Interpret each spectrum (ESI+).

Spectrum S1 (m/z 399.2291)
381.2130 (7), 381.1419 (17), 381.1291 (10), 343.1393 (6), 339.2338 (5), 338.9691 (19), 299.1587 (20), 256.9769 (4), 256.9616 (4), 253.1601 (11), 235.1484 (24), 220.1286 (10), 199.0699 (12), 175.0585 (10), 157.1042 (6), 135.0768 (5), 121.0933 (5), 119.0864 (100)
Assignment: Small ions: 119.0864 C9H11+. Ranked ion formulas (unconfirmed): C20H35N2O4S+ (63% of fragment height). Eluted at 0.9 min.

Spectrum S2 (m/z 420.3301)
420.3281 (100, C22H46NO6+ precursor), 385.3158 (5), 385.2715 (4), 286.1399 (4), 209.1900 (6, C14H25O+), 195.1235 (67, C8H19O5+), 191.1777 (33, C14H23+), 177.1242 (4), 153.1293 (7), 152.0725 (6), 151.0968 (12, C6H15O4+), 149.1331 (4, C11H17+), 135.1164 (36, C10H15+), 133.0863 (5), 125.0979 (5), 121.1005 (8, C9H13+), 119.0862 (5, C9H11+), 107.0868 (6)
Assignment: Likely formula C22H42O6 ([M+NH4]+, ion C22H46NO6+). Confidence 0.80. Eluted at 0.8 min.

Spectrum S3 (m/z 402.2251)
402.2215 (4), 385.1998 (13, C23H29O5+ (loss of NH3)), 367.1931 (1), 339.1929 (1), 251.1278 (55, C14H19O4+), 235.1309 (3), 171.1163 (1), 133.0649 (100, C9H9O+), 105.0711 (2)
Assignment: Best ion formula, uncertain: C23H32NO5+. Confidence 0.67. Eluted at 0.9 min.

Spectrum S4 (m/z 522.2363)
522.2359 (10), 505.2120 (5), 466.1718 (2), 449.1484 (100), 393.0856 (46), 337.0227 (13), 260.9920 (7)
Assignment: Ranked ion formulas (unconfirmed): C23H40NO10S+ (100% of fragment height). Eluted at 0.9 min.

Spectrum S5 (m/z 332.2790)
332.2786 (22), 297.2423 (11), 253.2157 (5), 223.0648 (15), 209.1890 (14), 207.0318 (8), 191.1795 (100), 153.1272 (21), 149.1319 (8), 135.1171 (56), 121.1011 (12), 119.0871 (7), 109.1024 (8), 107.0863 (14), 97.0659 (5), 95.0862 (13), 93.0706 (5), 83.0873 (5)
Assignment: Likely formula C18H34O4 ([M+NH4]+, ion C18H38NO4+). Eluted at 0.9 min.

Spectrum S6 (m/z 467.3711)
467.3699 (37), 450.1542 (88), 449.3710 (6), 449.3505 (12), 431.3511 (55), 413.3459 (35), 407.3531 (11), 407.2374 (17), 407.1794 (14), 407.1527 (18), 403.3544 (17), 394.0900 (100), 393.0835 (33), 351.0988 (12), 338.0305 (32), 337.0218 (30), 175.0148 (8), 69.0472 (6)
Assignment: Best ion formula, uncertain: C28H51O5+. A better scan would help confirm this. Some main peaks are unassigned, so the spectrum may be mixed. Eluted at 0.9 min.

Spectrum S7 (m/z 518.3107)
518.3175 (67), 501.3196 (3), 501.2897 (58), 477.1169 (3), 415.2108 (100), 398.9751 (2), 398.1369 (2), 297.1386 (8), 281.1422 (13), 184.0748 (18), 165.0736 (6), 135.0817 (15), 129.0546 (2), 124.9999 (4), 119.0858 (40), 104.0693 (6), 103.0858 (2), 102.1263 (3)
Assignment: Small ions: 119.0858 C9H11+, 104.0693 C4H10NO2+. Eluted at 0.9 min.

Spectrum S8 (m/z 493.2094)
493.2081 (69, C22H39O8P2+ precursor), 451.1643 (100, C19H33O8P2+ (loss of C3H6)), 449.7177 (2), 433.1562 (24, C19H31O7P2+ (loss of C3H8O)), 395.1041 (33, C15H25O8P2+ (loss of C7H14)), 387.1962 (20), 377.0888 (21, C15H23O7P2+), 347.0952 (3), 339.0411 (2), 331.1280 (44), 321.0257 (4, C11H15O7P2+), 313.1079 (2), 275.0616 (3), 231.0790 (2), 184.0734 (2), 175.0127 (9), 165.0306 (5, C5H10O4P+), 147.0230 (3)
Assignment: Best ion formula, uncertain: C22H39O8P2+. Another ion of the same compound would help confirm this. Confidence 0.63. Eluted at 0.9 min.

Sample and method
Organism or sample type: Homo sapiens
Clinical group: metabolic syndrome
Material: plasma
Time: visit 1
Study: Metabolomics Workbench ST000663 - GNPS - Metabolic Syndrome Plasma Lipidomics
Keywords: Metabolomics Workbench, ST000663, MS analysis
